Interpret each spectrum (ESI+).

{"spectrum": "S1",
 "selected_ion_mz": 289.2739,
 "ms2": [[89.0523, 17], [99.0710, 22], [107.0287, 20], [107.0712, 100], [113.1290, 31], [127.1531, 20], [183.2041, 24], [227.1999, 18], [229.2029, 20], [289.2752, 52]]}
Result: The ion is C17H37O3+. This scan alone may not settle the call. Eluted at 416 s.

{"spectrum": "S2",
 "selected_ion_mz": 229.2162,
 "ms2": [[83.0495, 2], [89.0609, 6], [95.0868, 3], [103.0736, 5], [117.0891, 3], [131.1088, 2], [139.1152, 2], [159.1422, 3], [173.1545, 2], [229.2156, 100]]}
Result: Ion formula probably C14H29O2+. Eluted at 418 s.

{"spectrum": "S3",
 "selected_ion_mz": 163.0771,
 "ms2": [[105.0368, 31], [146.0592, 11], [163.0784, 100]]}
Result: Likely formula C7H14O2S ([M+H]+, ion C7H15O2S+). Estimated probability 0.72. Eluted at 421 s.
Peak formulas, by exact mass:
- 105.0368 C4H9OS+ (loss of C3H6O)
- 163.0784 C7H15O2S+ (precursor)

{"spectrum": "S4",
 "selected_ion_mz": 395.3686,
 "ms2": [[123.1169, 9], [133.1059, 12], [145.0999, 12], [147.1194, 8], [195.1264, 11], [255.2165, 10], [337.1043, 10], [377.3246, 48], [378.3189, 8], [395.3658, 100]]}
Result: Ion formula probably C29H47+. This scan alone may not settle the call. Eluted at 422 s.

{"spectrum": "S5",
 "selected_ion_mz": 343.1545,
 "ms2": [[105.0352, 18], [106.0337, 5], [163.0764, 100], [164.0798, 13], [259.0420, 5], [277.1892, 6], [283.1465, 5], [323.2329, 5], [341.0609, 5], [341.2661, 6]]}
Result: [M+H]+ of C20H22O5, probably Di(propylene glycol) dibenzoate, CC(COCC(C)OC(=O)c1ccccc1)OC(=O)c1ccccc1. This scan alone may not settle the call. Estimated probability 0.74. Eluted at 424 s.
Peak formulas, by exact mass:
- 105.0352 C7H5O+ benzoyl
- 163.0764 C10H11O2+ (*CC(C)OC(=O)c1ccccc1)
Candidates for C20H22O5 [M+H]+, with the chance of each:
- Di(propylene glycol) dibenzoate, CC(COCC(C)OC(=O)c1ccccc1)OC(=O)c1ccccc1 0.74
- 2-(2-benzoyloxypropoxy)propyl benzoate, CC(COC(=O)c1ccccc1)OCC(C)OC(=O)c1ccccc1 0.05
- not listed 0.21

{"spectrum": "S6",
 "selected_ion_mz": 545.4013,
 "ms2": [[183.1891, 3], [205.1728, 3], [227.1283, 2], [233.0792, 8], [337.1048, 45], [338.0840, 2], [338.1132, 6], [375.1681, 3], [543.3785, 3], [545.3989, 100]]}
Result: Ion formula probably C28H58NaO8+. Another ion of the same compound would help confirm this. Eluted at 425 s.

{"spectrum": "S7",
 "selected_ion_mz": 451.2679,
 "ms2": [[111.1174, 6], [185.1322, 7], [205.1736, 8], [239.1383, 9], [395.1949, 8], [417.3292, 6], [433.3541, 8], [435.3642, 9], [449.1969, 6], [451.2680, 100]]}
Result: Ion formula probably C23H40NaO7+. Another ion of the same compound would help confirm this. Eluted at 427 s.

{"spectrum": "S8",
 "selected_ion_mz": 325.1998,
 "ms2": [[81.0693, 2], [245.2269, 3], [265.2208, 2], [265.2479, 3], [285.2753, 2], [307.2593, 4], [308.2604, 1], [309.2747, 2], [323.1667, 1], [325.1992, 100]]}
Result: Not annotated. Eluted at 428 s.

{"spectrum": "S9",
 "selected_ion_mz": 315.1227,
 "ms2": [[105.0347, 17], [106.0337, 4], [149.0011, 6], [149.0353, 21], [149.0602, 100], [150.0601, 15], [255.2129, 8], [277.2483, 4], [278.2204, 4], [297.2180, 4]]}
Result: [M+H]+ of C18H18O5, probably Diethylene glycol dibenzoate, O=C(OCCOCCOC(=O)c1ccccc1)c1ccccc1. This scan alone may not settle the call. Estimated probability 0.87. Eluted at 428 s.
Peak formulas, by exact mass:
- 105.0347 C7H5O+ benzoyl
- 149.0602 C9H9O2+ (*CCOC(=O)c1ccccc1)
Candidates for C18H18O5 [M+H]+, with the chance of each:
- Diethylene glycol dibenzoate, O=C(OCCOCCOC(=O)c1ccccc1)c1ccccc1 0.87
- not listed 0.13

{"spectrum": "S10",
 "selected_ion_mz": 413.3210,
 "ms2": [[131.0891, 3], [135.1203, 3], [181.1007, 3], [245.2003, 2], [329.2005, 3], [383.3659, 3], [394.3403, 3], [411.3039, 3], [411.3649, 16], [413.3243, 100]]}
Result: Ion formula probably C24H45O5+. This scan alone may not settle the call. Eluted at 430 s.

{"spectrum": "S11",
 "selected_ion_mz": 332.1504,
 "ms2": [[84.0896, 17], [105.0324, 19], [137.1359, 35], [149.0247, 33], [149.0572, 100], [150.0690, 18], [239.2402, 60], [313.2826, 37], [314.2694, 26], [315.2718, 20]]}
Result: The ion is C18H22NO5+. This scan alone may not settle the call. Much of the strong signal is not assigned to this ion. Eluted at 430 s.

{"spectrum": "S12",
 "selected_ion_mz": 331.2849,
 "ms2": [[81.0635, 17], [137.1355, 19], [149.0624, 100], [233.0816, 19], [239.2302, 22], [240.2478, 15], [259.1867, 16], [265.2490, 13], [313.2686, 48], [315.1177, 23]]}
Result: The ion is C19H39O4+. This scan alone may not settle the call. Much of the strong signal is not assigned to this ion. Eluted at 432 s.

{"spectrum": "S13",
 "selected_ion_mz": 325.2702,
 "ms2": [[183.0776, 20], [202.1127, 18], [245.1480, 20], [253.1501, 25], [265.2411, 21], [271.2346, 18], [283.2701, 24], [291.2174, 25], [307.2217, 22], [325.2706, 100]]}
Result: Ion formula probably C20H37O3+. This scan alone may not settle the call. Eluted at 432 s.

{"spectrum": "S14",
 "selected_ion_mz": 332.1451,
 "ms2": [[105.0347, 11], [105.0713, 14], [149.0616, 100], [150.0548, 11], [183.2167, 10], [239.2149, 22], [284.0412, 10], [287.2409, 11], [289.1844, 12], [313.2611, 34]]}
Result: The ion is C18H22NO5+. This scan alone may not settle the call. Estimated probability 0.96. Eluted at 433 s.
Peak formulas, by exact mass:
- 105.0347 C7H5O+
- 105.0713 C8H9+
- 149.0616 C9H9O2+ (loss of C9H13NO3)
- 150.0548 C8H8NO2+ (loss of C10H14O3)
Candidates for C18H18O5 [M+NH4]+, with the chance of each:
- Diethylene glycol dibenzoate, O=C(OCCOCCOC(=O)c1ccccc1)c1ccccc1 0.30
- not listed 0.70

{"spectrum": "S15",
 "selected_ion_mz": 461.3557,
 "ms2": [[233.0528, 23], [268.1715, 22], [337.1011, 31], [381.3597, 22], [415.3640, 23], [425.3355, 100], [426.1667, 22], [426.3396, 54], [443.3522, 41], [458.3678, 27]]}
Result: Ion formula probably C29H49O4+. This scan alone may not settle the call. Much of the strong signal is not assigned to this ion. Eluted at 433 s.

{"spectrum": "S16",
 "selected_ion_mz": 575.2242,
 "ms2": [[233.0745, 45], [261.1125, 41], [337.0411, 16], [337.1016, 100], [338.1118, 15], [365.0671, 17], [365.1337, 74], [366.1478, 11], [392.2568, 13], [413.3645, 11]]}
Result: Likely formula C31H36O9 ([M+Na]+, ion C31H36NaO9+). This scan alone may not settle the call. Estimated probability 0.73. Eluted at 433 s.
Peak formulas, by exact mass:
- 337.1016 C18H18NaO5+
- 365.1337 C20H22NaO5+

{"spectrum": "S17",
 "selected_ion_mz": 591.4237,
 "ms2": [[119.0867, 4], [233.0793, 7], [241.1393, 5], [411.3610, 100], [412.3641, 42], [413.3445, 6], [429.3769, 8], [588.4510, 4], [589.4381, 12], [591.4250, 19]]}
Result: Likely formula C35H58O7 ([M+H]+, ion C35H59O7+). Estimated probability 0.87. Eluted at 434 s.
Peak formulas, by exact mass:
- 233.0793 C13H13O4+
- 411.3610 C29H47O+ (loss of C6H12O6)
- 413.3445 C28H45O2+ (loss of C7H14O5)
- 429.3769 C29H49O2+ (loss of C6H10O5)
- 591.4250 C35H59O7+ (precursor)
Candidates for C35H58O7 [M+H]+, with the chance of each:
- CCC(CCC(C)C1CCC2C3C(=O)C=C4CC(OC5OC(CO)C(O)C(O)C5O)CCC4(C)C3CCC12C)C(C)C 0.47
- not listed 0.53

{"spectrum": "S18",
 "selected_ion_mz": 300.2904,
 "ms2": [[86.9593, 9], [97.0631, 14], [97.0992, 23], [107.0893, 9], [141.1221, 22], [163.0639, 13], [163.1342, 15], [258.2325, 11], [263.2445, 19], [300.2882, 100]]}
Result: The ion is C18H38NO2+. This scan alone may not settle the call. Eluted at 434 s.

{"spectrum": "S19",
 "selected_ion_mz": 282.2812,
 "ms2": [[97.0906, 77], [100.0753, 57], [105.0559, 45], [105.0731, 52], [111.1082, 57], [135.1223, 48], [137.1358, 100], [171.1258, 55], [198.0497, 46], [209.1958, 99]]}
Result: The ion is C18H36NO+. This scan alone may not settle the call. Much of the strong signal is not assigned to this ion. Eluted at 435 s.

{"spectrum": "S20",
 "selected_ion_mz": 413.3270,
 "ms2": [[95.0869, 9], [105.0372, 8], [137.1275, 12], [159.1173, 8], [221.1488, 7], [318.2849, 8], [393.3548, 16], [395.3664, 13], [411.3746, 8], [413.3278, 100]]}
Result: Small ions: 159.1173 C12H15+, 95.0869 C7H11+. Eluted at 436 s.

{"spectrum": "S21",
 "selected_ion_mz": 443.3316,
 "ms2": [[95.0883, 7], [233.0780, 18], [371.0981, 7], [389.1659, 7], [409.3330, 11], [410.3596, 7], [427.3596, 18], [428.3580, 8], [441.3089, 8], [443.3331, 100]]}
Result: Not annotated. Eluted at 436 s.

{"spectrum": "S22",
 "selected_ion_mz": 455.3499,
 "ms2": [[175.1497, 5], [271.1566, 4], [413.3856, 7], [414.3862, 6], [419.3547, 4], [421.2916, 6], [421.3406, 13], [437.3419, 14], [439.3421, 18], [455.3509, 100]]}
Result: Ion formula probably C30H47O3+. Eluted at 437 s.

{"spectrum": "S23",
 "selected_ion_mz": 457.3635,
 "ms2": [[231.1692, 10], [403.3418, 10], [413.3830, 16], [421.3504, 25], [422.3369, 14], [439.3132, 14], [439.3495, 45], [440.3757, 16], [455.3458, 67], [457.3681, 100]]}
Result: Ion formula probably C30H49O3+. This scan alone may not settle the call. Eluted at 438 s.

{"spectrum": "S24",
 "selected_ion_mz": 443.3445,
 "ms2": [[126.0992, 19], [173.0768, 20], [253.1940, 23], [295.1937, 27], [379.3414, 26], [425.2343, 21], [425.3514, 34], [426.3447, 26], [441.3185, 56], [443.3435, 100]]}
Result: Not annotated. Eluted at 441 s.

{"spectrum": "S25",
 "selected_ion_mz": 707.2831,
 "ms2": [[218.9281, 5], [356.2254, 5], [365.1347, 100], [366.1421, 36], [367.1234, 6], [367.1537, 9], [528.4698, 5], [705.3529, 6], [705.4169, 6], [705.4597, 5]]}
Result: [2M+Na]+ of C20H22O5, probably Di(propylene glycol) dibenzoate, CC(COCC(C)OC(=O)c1ccccc1)OC(=O)c1ccccc1. Another ion of the same compound would help confirm this. Estimated probability 0.74. Eluted at 446 s.

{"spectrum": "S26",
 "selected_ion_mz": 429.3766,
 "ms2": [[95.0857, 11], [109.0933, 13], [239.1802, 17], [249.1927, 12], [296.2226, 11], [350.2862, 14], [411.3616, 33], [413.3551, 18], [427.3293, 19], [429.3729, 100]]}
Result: Ion formula probably C29H49O2+. This scan alone may not settle the call. Eluted at 447 s.

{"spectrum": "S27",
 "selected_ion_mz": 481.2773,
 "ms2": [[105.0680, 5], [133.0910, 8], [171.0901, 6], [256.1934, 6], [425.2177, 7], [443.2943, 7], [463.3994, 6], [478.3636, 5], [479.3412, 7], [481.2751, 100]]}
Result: The ion is C24H42NaO8+. Another ion of the same compound would help confirm this. Eluted at 447 s.

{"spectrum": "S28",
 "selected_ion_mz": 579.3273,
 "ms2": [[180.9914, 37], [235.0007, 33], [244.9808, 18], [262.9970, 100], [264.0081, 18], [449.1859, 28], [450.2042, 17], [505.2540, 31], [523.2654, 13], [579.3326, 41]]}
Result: Ion formula probably C28H52O10P+. This scan alone may not settle the call. Eluted at 450 s.

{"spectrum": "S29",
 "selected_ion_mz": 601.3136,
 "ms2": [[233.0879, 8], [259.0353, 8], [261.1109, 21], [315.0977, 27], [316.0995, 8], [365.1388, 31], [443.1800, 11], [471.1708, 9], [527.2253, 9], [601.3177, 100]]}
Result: Ion formula probably C28H51NaO10P+. This scan alone may not settle the call. Estimated probability 0.67. Eluted at 451 s.
Peak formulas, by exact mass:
- 443.1800 C19H33NaO8P+ (loss of C9H18O2)
- 471.1708 C20H33NaO9P+ (loss of C8H18O)
- 601.3177 C28H51NaO10P+ (precursor)

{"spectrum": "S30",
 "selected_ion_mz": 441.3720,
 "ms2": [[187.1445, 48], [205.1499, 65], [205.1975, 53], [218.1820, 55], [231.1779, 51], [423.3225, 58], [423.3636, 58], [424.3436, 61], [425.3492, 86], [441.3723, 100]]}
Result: Ion formula probably C30H49O2+. This scan alone may not settle the call. Much of the strong signal is not assigned to this ion. Eluted at 451 s.

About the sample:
Organism or sample type: Homo sapiens
Mass spectrometer: maXis
Material: skin swab
Method: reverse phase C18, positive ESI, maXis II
Clinical group: deceased
Treatment: decomposition of donor body outdoors
Extract: 80% methanol
Dataset: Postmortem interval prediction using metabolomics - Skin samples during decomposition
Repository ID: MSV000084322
